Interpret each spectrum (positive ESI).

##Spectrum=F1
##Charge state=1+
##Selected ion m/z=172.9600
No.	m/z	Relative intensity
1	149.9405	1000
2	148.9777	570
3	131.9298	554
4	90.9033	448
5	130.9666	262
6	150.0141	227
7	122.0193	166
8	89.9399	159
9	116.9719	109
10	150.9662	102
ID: Reads as inorganic or metal-containing ion. Retention time: 7.5 min.

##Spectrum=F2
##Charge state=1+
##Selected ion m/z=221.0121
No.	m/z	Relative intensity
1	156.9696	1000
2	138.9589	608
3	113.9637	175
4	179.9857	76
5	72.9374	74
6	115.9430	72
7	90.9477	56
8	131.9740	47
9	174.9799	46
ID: Reads as inorganic or metal-containing ion. Retention time: 7.6 min.

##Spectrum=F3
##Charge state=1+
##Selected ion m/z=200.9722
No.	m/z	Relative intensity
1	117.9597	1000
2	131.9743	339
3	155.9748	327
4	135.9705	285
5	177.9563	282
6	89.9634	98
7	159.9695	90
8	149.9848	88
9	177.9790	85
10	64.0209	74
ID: Reads as inorganic or metal-containing ion. Retention time: 7.6 min.

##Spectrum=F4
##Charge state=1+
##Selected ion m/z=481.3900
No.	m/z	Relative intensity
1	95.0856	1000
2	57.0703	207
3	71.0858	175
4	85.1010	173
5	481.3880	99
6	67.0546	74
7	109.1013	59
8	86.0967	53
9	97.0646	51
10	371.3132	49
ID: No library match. Tentative formulas, best first: C30H49N4O+, score 0.62; C29H53O5+, score 0.24. If right, neutral C30H48N4O, [M+H]+. Assuming C30H49N4O+: main product ions: 109.1013 C8H13+, 97.0646 C6H9O+, 95.0856 C7H11+, 86.0967 C5H12N+, 85.1010 C6H13+, 71.0858 C5H11+, 67.0546 C5H7+, 57.0703 C4H9+. Retention time: 7.6 min.

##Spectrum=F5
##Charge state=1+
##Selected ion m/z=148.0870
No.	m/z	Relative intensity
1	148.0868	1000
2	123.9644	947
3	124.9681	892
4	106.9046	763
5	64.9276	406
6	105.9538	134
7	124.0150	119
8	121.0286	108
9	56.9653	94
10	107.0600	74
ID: Reads as inorganic or metal-containing ion. Retention time: 7.6 min.

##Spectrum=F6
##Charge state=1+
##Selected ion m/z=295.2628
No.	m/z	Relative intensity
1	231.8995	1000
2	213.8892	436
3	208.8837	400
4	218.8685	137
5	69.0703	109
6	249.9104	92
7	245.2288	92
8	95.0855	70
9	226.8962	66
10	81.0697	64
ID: Composition C19H35O2+; not identified further. A better scan would help confirm this. Some main peaks are unassigned, so the spectrum may be mixed. Retention time: 7.5 min.

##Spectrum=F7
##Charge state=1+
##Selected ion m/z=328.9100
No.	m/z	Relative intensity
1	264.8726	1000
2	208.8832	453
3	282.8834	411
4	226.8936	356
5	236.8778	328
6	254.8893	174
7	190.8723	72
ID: Reads as inorganic or metal-containing ion. Retention time: 7.5 min.

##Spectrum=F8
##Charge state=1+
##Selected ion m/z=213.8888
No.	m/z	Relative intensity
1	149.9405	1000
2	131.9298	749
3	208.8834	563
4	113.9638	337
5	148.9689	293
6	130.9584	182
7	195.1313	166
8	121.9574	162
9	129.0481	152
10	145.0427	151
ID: Reads as inorganic or metal-containing ion. Retention time: 7.5 min.

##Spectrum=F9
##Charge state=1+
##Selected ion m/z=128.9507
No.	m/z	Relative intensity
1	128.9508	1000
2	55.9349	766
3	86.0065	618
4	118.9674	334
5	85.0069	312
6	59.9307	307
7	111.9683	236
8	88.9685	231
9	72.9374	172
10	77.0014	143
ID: Reads as inorganic or metal-containing ion. Retention time: 7.6 min.

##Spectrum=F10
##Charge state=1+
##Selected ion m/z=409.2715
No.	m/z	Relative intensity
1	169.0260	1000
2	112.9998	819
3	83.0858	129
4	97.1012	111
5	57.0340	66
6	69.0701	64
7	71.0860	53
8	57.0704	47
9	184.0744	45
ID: Ion C20H42O6P+, likely [M+H]+ of C20H41O6P; structure open. Retention time: 7.5 min.
Structure candidates for C20H41O6P [M+H]+, most likely first: CCCCCCCCCCCCCCCC1OCC(COP(=O)(O)OC)O1 (in silico) 0.19; other 0.81
Peak formulas, by exact mass: 57.0340: C3H5O+; 57.0704: C4H9+; 69.0701: C5H9+; 71.0860: C5H11+; 83.0858: C6H11+; 97.1012: C7H13+; 112.9998: CH6O4P+; 169.0260: C4H10O5P+

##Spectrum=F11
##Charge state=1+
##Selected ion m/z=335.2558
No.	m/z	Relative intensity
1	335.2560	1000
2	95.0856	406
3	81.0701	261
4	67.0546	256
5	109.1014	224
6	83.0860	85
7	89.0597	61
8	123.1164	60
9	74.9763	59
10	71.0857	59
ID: Best ion formula, uncertain: C19H36NaO3+. Retention time: 7.5 min.
Peak formulas, by exact mass: 67.0546: C5H7+; 71.0857: C5H11+; 81.0701: C6H9+; 83.0860: C6H11+; 95.0856: C7H11+; 109.1014: C8H13+; 123.1164: C9H15+; 335.2560: precursor

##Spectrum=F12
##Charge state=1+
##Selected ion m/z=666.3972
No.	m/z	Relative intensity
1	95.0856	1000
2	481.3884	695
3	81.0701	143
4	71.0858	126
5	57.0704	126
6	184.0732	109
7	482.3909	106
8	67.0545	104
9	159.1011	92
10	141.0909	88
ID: A weak lead: PS 26:1;O, C32H60NO11P, [M+H]+. Retention time: 7.6 min.
Peak formulas, by exact mass: 57.0704: C4H9+; 67.0545: C5H7+; 71.0858: C5H11+; 81.0701: C6H9+; 95.0856: C7H11+; 141.0909: C8H13O2+; 159.1011: C8H15O3+; 184.0732: C5H15NO4P+; 481.3884: C29H53O5+

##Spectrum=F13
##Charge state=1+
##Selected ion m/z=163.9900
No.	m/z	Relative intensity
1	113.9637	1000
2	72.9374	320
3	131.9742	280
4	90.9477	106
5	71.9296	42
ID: Reads as inorganic or metal-containing ion. Retention time: 7.6 min.

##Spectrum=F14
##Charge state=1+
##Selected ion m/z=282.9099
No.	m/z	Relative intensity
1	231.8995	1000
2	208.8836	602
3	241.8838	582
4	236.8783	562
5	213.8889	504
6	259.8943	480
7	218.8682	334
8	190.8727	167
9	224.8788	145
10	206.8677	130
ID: Reads as inorganic or metal-containing ion. Retention time: 7.5 min.

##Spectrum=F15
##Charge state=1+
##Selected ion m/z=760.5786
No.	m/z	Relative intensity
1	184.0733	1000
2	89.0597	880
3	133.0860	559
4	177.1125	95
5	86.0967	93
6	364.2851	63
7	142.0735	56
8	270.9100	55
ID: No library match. No confident formula. By mass alone: 133.0860 C6H13O3+, 89.0597 C4H9O2+, 86.0967 C5H12N+. Possible markers: 133.0860 (polyethylene glycol unit), 89.0597 (polyethylene glycol unit). Retention time: 7.6 min.

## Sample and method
Sample origin: Mus musculus
MS platform: Q Exactive
Preparation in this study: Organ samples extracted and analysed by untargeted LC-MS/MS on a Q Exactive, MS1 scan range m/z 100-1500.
Sample metadata: sex: female
Dataset: ABX 3D Mouse Plates 22-28
Tags: 3DMouse
Repository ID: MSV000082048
